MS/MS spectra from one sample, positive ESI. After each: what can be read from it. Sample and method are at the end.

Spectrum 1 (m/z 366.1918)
strong (>30%): 366.1929 [C19H28NO6+ precursor]
medium (5-30%): 124.0759 [C7H10NO+] 155.0704 [C8H11O3+] 348.1871
weak (<5%): 334.1680 348.1120 348.1490 147.0807 [C10H11O+] 137.0601 [C8H9O2+] 111.0442 [C6H7O2+] 117.0701 [C9H9+] 91.0544 [C7H7+] 83.0494 [C5H7O+] 105.0701 [C8H9+] 183.0785 135.0807 [C9H11O+] 330.1706 [C19H24NO4+ (loss of 2 H2O)] 81.0700 [C6H9+] 274.1072 171.0794 320.1163 228.0032 150.0380
Which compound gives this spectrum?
Tentative composition C19H28NO6+. Estimated probability 0.65. RT 2.9 min.

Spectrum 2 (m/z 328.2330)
strong (>30%): 283.1751 [C12H27O7+ (loss of C2H7N)] 89.0599 [C4H9O2+] 133.0862 [C6H13O3+]
medium (5-30%): 177.1128 [C8H17O4+] 103.0394 [C4H7O3+] 310.1290 310.0914 239.1497 [C10H23O6+ (loss of C4H11NO)]
Identity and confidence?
Tentatively CCOCCOCCOCCOCCOCCOCCO (C14H30O7, [M+NH4]+). Estimated probability 0.61. RT 2.9 min.
Possible structures for C14H30O7 [M+NH4]+ (probability): CCOCCOCCOCCOCCOCCOCCO, p=0.61; other, p=0.39

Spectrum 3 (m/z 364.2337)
strong (>30%): 346.2233 [C17H32NO6+ (loss of H2O)] 102.0551 [C4H8NO2+]
medium (5-30%): 120.0658 [C4H10NO3+] 328.2124 [C17H30NO5+ (loss of 2 H2O)]
weak (<5%): 133.1012 [C10H13+] 93.0701 [C7H9+]
What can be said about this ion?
Tentative composition C17H34NO7+. Estimated probability 0.76. RT 3.0 min.

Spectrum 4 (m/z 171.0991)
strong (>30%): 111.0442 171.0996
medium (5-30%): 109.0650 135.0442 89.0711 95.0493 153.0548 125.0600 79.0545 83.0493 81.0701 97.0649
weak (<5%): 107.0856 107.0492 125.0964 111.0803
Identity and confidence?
Fragments with one fitting formula: 125.0600 C7H9O2+, 111.0442 C6H7O2+, 97.0649 C6H9O+, 95.0493 C6H7O+. RT 3.1 min.

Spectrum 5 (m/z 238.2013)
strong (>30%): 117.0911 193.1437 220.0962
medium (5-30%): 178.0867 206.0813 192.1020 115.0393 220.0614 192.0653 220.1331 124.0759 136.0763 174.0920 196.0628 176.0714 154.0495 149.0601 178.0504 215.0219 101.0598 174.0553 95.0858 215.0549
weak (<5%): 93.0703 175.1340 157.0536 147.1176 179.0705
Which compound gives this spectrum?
Tentative composition C11H28NO4+. RT 3.3 min.

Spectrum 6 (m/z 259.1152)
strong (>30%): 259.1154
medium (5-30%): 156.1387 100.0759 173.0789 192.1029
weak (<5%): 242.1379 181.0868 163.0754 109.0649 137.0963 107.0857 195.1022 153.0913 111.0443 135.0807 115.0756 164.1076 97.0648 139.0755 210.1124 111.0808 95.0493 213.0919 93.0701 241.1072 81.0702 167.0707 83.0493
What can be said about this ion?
Tentative composition C10H20NaO6+. Another ion of the same compound would help confirm this. RT 3.4 min.

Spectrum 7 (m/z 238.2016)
strong (>30%): 117.0912 [C6H13O2+] 193.1437 [C9H21O4+ (loss of C2H7N)]
medium (5-30%): 220.0973 175.1328 [C9H19O3+ (loss of C2H9NO)] 220.0617 192.1023 178.0871 238.2019 [C11H28NO4+ precursor] 206.0815 101.0599 [C5H9O2+] 99.0807 [C6H11O+] 203.0916 164.1068
Identity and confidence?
Tentative composition C11H28NO4+. Estimated probability 0.67. RT 3.4 min.
Possible structures for C11H24O4 [M+NH4]+ (probability): 1-[1-(1-ethoxypropan-2-yloxy)propan-2-yloxy]propan-2-ol, CCOCC(C)OCC(C)OCC(C)O, p=0.12; 3-[3-(3-ethoxypropoxy)propoxy]propan-1-ol, CCOCCCOCCCOCCCO, p=0.05; other, p=0.83

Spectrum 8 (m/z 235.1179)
strong (>30%): 173.0812 [C8H13O4+ (loss of C2H6O2)] 155.0705 [C8H11O3+ (loss of C2H8O3)] 217.1076 [C10H17O5+ (loss of H2O)] 111.0442 [C6H7O2+] 101.0599 [C5H9O2+] 129.0548 [C6H9O3+]
medium (5-30%): 83.0494 [C5H7O+] 147.0654 [C6H11O4+ (loss of C4H8O2)] 89.0599 [C4H9O2+] 203.1182 199.0967 [C10H15O4+ (loss of 2 H2O)]
weak (<5%): 107.0705 [C4H11O3+]
Which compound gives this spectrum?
Tentatively 6-[2-(2-hydroxyethoxy)ethoxy]-6-oxohexanoic acid, O=C(O)CCCCC(=O)OCCOCCO (C10H18O6, [M+H]+). Estimated probability 0.53. RT 3.4 min.
Possible structures for C10H18O6 [M+H]+ (probability): 6-[2-(2-hydroxyethoxy)ethoxy]-6-oxohexanoic acid, O=C(O)CCCCC(=O)OCCOCCO, p=0.53; bis(2-hydroxyethyl) hexanedioate, O=C(CCCCC(=O)OCCO)OCCO, p=0.18; other, p=0.29

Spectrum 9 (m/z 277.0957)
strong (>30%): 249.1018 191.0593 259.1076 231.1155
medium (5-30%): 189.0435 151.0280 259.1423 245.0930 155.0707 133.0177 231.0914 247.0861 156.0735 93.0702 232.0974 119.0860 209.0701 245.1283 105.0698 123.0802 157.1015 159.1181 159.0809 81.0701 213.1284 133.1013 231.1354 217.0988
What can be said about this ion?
Reads as calcium adduct ion (CaC10H21O6+). A better scan would help confirm this. Estimated probability 0.93. RT 3.5 min.

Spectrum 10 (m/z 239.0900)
strong (>30%): 193.0841 [C9H14NaO3+ (loss of CH2O2)] 107.0469 [C5H8NaO+] 239.0896 [C10H16NaO5+ precursor]
medium (5-30%): 125.0212 [C4H6NaO3+] 177.0893 [C9H14NaO2+ (loss of CH2O3)] 221.0802 175.1124 221.1183 175.0757 193.1204 179.1068 161.0965 119.0859 [C9H11+] 95.0493 [C6H7O+] 109.0653 [C7H9O+] 151.0756 [C9H11O2+ (loss of CH5NaO3)] 137.0963 [C9H13O+] 111.0442 [C6H7O2+] 165.0915 [C10H13O2+ (loss of H3NaO3)] 105.0700 [C8H9+] 195.1002 [C9H16NaO3+ (loss of CO2)] 133.1014 147.0807 [C10H11O+ (loss of H5NaO4)] 133.0650 [C9H9O+] 135.0806 [C9H11O+] 123.0805 [C8H11O+] 179.0703 [C10H11O3+ (loss of H5NaO2)] 121.0651 [C8H9O+]
Which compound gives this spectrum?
Likely formula C10H16O5 ([M+Na]+, ion C10H16NaO5+). A better scan would help confirm this. Estimated probability 0.81. RT 3.5 min.

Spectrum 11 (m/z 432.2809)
strong (>30%): 89.0599 [C4H9O2+] 133.0861 [C6H13O3+] 371.2287 [C16H35O9+ (loss of C2H7NO)]
medium (5-30%): 177.1122 [C8H17O4+] 87.0445 [C4H7O2+] 103.0392 [C4H7O3+] 187.0975 [C9H15O4+]
weak (<5%): 122.0711 351.1429 420.6832 415.1970
What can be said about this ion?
[M+NH4]+ of C18H38O10, probably Nonaethylene glycol, OCCOCCOCCOCCOCCOCCOCCOCCOCCO. Estimated probability 0.85. RT 3.6 min.
Possible structures for C18H38O10 [M+NH4]+ (probability): Nonaethylene glycol, OCCOCCOCCOCCOCCOCCOCCOCCOCCO, p=0.85; other, p=0.15

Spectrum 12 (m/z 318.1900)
strong (>30%): 123.0808 [C8H11O+] 195.1387 [C12H19O2+] 197.1174 [C11H17O3+] 149.0964 [C10H13O+] 237.1494 [C14H21O3+ (loss of CH7NO3)] 179.1068 111.0440 [C6H7O2+] 225.1494 [C13H21O3+ (loss of C2H7NO3)] 125.0964 [C8H13O+] 107.0858 [C8H11+] 161.0964 [C11H13O+] 109.0650 [C7H9O+] 115.0758 [C6H11O2+] 155.1071 [C9H15O2+] 167.1071 [C10H15O2+]
medium (5-30%): 137.0965 [C9H13O+] 121.1013 [C9H13+] 300.1326 97.1013 [C7H13+] 133.1017 [C10H13+] 123.1171 [C9H15+] 109.1014 [C8H13+] 95.0858 [C7H11+] 119.0859 [C9H11+] 97.0650 [C6H9O+] 99.0442 [C5H7O2+] 207.1392 [C13H19O2+] 219.1390 [C14H19O2+ (loss of CH9NO4)]
Identity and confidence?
Tentative composition C15H28NO6+. A better scan would help confirm this. Estimated probability 0.56. RT 3.6 min.

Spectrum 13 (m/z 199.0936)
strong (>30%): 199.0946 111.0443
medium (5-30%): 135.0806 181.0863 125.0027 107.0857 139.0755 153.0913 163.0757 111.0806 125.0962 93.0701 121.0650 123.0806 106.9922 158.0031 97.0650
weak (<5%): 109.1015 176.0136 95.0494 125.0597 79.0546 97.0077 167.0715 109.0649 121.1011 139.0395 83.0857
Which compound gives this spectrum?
Fragments with one fitting formula: 125.0597 C7H9O2+. RT 3.6 min.

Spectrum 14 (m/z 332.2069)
strong (>30%): 297.0957 88.0393 [C3H6NO2+] 314.1974 [C16H28NO5+ (loss of H2O)] 296.1870 [C16H26NO4+ (loss of 2 H2O)] 269.1011 169.0867 [C9H13O3+] 251.1290 [C14H19O4+ (loss of C2H11NO2)] 297.1297 174.1128 [C8H16NO3+] 83.0493 [C5H7O+] 315.1027 165.0916 [C10H13O2+] 97.0647 [C6H9O+] 95.0490 [C6H7O+] 181.0862 [C10H13O3+] 279.1219 85.0286 [C4H5O2+] 237.0771 88.0762 [C4H10NO+]
medium (5-30%): 205.0869 233.0832 279.0893 101.0599 [C5H9O2+] 81.0699 [C6H9+] 109.0652 [C7H9O+] 151.0773 85.0647 [C5H9O+]
What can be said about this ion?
Likely formula C16H29NO6 ([M+H]+, ion C16H30NO6+). Estimated probability 0.74. RT 3.7 min.

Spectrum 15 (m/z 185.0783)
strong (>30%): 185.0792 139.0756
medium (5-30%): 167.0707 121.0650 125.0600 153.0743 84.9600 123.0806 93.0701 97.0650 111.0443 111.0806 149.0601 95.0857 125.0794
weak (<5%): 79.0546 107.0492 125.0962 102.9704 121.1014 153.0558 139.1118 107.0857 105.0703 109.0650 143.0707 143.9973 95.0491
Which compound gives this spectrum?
Tentative composition C7H14NaO4+. Another ion of the same compound would help confirm this. RT 3.7 min.

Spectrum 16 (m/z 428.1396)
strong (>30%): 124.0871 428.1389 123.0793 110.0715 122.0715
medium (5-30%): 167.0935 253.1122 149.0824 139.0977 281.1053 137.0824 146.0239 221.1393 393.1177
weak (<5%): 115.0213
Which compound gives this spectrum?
Fragments with one fitting formula: 149.0824 C7H9N4+, 139.0977 C6H11N4+, 137.0824 C6H9N4+, 124.0871 C6H10N3+, 122.0715 C6H8N3+, 110.0715 C5H8N3+. Possible markers: 110.0715 (histidine immonium). Candidate ion formulas, none certain: C20H22N5O4S+ 0.17. RT 3.7 min.

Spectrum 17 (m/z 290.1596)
strong (>30%): 169.0863 [C9H13O3+] 257.1523 127.0756 [C7H11O2+]
medium (5-30%): 227.1280 [C12H19O4+ (loss of CH5NO2)] 101.0599 [C5H9O2+] 139.1118 [C9H15O+] 185.1175 [C10H17O3+] 111.0442 [C6H7O2+] 167.1073 [C10H15O2+] 109.0650 [C7H9O+] 123.0806 [C8H11O+] 273.1320 121.1018 [C9H13+] 227.0863 255.1228 [C13H19O5+ (loss of H2O + NH3)] 245.0957 209.1171 [C12H17O3+ (loss of CH7NO3)] 237.1124 [C13H17O4+ (loss of 2 H2O + NH3)] 157.1230 [C9H17O2+] 187.0964 [C9H15O4+] 230.1378 181.1226 [C11H17O2+] 155.0712 [C8H11O3+] 149.0968 [C10H13O+] 242.1291
Annotation?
Likely formula C13H20O6 ([M+NH4]+, ion C13H24NO6+). Estimated probability 0.89. RT 3.8 min.
Possible structures for C13H20O6 [M+NH4]+ (probability): 6,8-dioxotridecanedioic acid, O=C(O)CCCCC(=O)CC(=O)CCCCC(=O)O, p=0.05; CCC1CC(=O)OC(C)CC(=O)OC(C)CC(=O)O1, p=0.03; CC(C)(CC(=O)CC(=O)CC(C)(C)C(=O)O)C(=O)O (in silico), p=0.03; other, p=0.89

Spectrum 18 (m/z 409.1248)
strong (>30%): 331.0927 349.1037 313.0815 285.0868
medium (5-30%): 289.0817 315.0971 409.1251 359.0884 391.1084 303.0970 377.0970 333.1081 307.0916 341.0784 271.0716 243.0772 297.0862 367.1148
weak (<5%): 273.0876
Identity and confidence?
Mass differences fit C2H4O2 to 349.1037. Candidate ion formulas, none certain: C18H21N2O9+ 0.62. If right, neutral C18H20N2O9, [M+H]+. Assuming C18H21N2O9+: peaks explained: 377.0970 C17H17N2O8+, 367.1148 C16H19N2O8+, 359.0884 C17H15N2O7+, 349.1037 C16H17N2O7+, 341.0784 C17H13N2O6+, 333.1081 C16H17N2O6+, 331.0927 C16H15N2O6+, 315.0971 C16H15N2O5+, 313.0815 C16H13N2O5+, 307.0916 C14H15N2O6+, 303.0970 C15H15N2O5+, 297.0862 C16H13N2O4+, 289.0817 C14H13N2O5+, 285.0868 C15H13N2O4+, 273.0876 C14H13N2O4+, 271.0716 C14H11N2O4+, 243.0772 C13H11N2O3+. RT 3.8 min.

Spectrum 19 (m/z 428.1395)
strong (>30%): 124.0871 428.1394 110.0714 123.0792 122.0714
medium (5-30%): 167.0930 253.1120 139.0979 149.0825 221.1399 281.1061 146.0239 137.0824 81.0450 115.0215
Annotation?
Fragments with one fitting formula: 167.0930 C7H11N4O+, 149.0825 C7H9N4+, 139.0979 C6H11N4+, 137.0824 C6H9N4+, 124.0871 C6H10N3+, 122.0714 C6H8N3+, 110.0714 C5H8N3+, 81.0450 C4H5N2+. Possible markers: 110.0714 (histidine immonium). Candidate ion formulas, none certain: C20H22N5O4S+ 0.25. RT 3.8 min.

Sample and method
Sample origin: Pseudo-nitzschia galaxiae
Instrument: Q-Exactive
Extract: filtered (DOM)
Material: culture dissolved organic matter
Study: Pseudonitzschia Metabolomes
Accession: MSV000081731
